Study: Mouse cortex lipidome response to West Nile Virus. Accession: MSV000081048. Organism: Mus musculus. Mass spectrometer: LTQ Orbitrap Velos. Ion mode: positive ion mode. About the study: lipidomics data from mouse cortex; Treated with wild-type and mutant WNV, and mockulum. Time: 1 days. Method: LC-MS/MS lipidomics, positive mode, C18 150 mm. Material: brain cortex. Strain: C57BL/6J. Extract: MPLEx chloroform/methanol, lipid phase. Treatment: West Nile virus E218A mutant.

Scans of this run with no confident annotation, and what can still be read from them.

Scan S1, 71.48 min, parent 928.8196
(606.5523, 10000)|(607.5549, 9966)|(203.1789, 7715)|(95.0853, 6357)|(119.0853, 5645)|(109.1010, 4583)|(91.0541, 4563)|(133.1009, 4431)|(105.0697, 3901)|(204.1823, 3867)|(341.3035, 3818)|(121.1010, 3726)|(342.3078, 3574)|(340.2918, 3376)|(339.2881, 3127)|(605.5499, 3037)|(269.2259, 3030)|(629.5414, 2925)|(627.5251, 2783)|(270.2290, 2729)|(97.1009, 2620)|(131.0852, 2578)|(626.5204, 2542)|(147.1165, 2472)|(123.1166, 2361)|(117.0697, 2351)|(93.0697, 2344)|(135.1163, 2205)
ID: Best ion formula, uncertain: C59H108NO6+. The selected precursor is its M+2 isotope peak. Confidence 0.67.

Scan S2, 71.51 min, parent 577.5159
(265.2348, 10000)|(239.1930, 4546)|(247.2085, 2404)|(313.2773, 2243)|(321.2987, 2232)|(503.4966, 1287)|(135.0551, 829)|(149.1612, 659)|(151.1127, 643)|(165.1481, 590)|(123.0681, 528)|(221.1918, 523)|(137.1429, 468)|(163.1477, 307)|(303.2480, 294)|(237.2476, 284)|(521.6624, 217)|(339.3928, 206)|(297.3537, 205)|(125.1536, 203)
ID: Best ion formula, uncertain: C37H69O4+. A better scan would help confirm this.

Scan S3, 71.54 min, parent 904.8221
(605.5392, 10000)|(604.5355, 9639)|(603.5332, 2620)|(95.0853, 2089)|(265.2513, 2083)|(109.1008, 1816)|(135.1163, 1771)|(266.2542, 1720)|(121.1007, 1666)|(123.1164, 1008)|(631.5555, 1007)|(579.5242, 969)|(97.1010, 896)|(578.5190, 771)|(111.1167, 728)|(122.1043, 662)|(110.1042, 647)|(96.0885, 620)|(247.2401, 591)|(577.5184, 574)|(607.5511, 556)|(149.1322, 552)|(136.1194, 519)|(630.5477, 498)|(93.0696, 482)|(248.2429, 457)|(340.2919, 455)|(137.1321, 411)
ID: Best ion formula, uncertain: C57H108NO6+. Class: Glycerolipids. The selected precursor is its M+2 isotope peak. Confidence 0.87.

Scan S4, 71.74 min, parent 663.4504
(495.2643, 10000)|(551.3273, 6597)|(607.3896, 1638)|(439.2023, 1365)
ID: Precursor loses C4H8 to 607.3896. Fragments: 607.3896 C38H56O4P+, 551.3273 C34H48O4P+, 495.2643 C30H40O4P+. [M+H]+ of C42H63O4P, probably Tris(2,4-di-tert-butylphenyl)phosphate, CC(C)(C)c1ccc(OP(=O)(Oc2ccc(C(C)(C)C)cc2C(C)(C)C)Oc2ccc(C(C)(C)C)cc2C(C)(C)C)c(C(C)(C)C)c1. Class: Organic phosphoric acids and derivatives. Confidence 0.80.
Possible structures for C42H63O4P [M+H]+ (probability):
Tris(2,4-di-tert-butylphenyl)phosphate, CC(C)(C)c1ccc(OP(=O)(Oc2ccc(C(C)(C)C)cc2C(C)(C)C)Oc2ccc(C(C)(C)C)cc2C(C)(C)C)c(C(C)(C)C)c1: 80%
tris(3,5-ditert-butylphenyl) phosphate, CC(C)(C)c1cc(OP(=O)(Oc2cc(C(C)(C)C)cc(C(C)(C)C)c2)Oc2cc(C(C)(C)C)cc(C(C)(C)C)c2)cc(C(C)(C)C)c1: 4%
something else: 16%

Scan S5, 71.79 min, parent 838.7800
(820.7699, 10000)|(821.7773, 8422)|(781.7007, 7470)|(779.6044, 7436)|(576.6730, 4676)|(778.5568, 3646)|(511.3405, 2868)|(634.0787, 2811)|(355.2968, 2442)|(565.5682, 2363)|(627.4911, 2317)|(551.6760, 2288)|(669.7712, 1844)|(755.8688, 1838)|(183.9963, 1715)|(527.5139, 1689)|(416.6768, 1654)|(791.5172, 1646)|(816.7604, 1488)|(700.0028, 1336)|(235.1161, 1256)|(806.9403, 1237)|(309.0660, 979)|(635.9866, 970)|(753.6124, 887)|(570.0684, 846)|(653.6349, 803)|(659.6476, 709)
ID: Precursor loses H2O to 820.7699. Best ion formula, uncertain: C52H104NO6+.

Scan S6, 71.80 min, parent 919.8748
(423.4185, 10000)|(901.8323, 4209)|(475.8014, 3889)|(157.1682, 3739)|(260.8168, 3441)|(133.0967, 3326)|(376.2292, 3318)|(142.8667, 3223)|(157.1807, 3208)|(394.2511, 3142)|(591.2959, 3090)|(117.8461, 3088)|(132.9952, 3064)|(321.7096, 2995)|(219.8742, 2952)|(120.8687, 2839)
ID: Peaks explained: 423.4185 C28H55O2+, 133.0967 C5H13N2O2+. Tentatively the lipid Cer 58:3;O4 (C58H111NO5, [M+NH4]+).

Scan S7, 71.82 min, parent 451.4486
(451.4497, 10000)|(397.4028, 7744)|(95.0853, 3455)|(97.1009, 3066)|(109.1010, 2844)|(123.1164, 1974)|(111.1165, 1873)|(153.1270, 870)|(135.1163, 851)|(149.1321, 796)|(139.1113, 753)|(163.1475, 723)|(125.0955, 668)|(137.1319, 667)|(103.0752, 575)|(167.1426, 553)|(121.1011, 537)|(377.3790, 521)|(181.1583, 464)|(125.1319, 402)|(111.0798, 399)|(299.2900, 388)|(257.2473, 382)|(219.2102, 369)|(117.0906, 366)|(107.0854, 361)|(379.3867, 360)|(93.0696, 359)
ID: Best ion formula, uncertain: C30H59O2+. A better scan would help confirm this. Confidence 0.81.

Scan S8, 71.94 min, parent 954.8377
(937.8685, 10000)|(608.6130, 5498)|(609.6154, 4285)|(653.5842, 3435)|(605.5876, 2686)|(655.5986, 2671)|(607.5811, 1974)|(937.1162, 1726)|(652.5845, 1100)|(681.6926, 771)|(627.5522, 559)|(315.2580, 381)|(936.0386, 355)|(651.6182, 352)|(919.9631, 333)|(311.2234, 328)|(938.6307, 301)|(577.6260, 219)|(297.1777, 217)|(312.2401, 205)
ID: Best ion formula, uncertain: C61H110NO6+. Class: Glycerolipids. The selected precursor is its M+2 isotope peak. Confidence 0.85.

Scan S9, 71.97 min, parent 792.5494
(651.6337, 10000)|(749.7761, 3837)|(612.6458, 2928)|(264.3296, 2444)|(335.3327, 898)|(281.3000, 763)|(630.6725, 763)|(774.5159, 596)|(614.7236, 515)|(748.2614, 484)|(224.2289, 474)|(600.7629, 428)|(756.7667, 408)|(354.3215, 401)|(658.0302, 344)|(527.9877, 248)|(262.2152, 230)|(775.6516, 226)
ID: Composition C45H79NO8P+; not identified further. A better scan would help confirm this.

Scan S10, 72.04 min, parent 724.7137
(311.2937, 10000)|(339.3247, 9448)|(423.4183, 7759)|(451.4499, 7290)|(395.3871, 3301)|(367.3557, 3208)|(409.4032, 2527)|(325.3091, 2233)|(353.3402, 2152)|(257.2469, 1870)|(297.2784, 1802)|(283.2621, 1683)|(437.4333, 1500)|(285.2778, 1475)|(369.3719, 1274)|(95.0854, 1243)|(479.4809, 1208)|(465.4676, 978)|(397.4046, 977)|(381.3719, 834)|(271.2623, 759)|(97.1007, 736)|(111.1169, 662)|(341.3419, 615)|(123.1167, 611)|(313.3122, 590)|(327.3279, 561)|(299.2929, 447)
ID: [M+NH4]+ of C46H90O4; a weak lead is 2-hexadecanoyloxytetradecyl hexadecanoate, CCCCCCCCCCCCCCCC(=O)OCC(CCCCCCCCCCCC)OC(=O)CCCCCCCCCCCCCCC or something close to it. Confidence 0.51.

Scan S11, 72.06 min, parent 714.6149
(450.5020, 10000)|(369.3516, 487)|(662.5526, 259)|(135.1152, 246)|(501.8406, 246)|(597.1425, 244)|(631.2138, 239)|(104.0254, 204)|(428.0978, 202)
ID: Peaks explained: 450.5020 C31H64N+, 369.3516 C27H45+. Best ion formula, uncertain: C49H80NO2+. Confidence 0.72.

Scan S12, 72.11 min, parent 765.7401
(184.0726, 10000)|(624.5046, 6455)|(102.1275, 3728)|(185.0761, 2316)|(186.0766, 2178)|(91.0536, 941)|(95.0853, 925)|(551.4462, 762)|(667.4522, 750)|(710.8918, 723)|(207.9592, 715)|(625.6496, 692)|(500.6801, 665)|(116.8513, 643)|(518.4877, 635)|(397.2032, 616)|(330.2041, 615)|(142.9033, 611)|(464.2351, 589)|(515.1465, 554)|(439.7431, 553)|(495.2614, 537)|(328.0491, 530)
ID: By mass alone: 102.1275 C6H16N+, 95.0853 C7H11+, 91.0536 C7H7+. No formula scored well. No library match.

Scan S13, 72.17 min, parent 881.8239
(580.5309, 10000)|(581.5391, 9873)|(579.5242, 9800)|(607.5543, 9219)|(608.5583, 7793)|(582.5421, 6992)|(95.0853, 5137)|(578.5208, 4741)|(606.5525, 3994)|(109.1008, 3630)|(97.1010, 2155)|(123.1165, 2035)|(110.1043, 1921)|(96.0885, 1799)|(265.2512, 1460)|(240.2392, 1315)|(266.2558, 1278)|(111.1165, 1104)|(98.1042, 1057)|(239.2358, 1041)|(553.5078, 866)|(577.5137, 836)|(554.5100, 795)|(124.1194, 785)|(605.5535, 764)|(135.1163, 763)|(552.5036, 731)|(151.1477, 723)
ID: By mass alone: 123.1165 C9H15+, 111.1165 C8H15+, 109.1008 C8H13+, 97.1010 C7H13+, 95.0853 C7H11+. No formula scored well. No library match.

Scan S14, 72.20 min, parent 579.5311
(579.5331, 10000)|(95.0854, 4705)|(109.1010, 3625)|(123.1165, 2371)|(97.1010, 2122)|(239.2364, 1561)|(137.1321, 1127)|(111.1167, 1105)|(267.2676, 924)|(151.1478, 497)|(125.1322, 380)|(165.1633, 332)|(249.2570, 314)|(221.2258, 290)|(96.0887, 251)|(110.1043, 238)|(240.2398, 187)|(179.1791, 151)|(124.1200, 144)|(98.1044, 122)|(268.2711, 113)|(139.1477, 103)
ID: Fragment formulas: 109.1010 C8H13+, 95.0854 C7H11+. Best ion formula, uncertain: C37H71O4+.

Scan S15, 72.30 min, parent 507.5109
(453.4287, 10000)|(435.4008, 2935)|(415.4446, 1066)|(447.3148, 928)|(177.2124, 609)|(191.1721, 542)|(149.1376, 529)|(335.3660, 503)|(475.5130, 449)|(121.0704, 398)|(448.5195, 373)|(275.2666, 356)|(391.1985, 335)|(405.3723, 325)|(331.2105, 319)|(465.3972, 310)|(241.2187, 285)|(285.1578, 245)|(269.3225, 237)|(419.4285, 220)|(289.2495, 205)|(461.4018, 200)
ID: Best ion formula, uncertain: C34H67O2+. A better scan would help confirm this. Much of the strong signal is not assigned to this ion.

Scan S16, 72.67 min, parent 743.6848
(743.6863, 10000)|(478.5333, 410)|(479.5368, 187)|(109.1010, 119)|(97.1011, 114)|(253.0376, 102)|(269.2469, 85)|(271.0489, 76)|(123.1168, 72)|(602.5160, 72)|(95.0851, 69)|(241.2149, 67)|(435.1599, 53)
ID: By mass alone: 123.1168 C9H15+, 109.1010 C8H13+, 97.1011 C7H13+, 95.0851 C7H11+. No formula scored well. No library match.

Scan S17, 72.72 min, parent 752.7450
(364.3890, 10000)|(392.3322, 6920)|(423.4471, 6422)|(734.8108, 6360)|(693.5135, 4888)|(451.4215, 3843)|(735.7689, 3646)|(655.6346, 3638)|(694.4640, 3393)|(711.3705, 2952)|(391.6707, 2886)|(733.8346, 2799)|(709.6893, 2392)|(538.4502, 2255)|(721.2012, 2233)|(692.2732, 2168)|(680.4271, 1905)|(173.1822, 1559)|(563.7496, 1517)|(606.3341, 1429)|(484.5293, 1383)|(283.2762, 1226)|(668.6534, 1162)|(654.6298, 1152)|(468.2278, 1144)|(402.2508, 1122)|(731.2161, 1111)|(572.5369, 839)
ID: Best ion formula, uncertain: C48H98NO4+.

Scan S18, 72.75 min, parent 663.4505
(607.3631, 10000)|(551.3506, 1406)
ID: Composition C42H64O4P+; not identified further. A better scan would help confirm this. Much of the strong signal is not assigned to this ion.

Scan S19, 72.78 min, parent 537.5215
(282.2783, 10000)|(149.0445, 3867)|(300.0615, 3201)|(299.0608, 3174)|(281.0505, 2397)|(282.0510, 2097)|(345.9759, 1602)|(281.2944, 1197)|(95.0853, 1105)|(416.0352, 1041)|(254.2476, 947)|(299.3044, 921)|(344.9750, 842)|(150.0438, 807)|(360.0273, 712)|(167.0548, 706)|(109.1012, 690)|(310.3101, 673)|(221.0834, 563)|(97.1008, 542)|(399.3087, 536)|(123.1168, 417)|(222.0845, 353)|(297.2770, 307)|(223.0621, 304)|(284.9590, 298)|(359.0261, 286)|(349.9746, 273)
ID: By mass alone: 109.1012 C8H13+, 97.1008 C7H13+, 95.0853 C7H11+. No formula scored well. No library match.
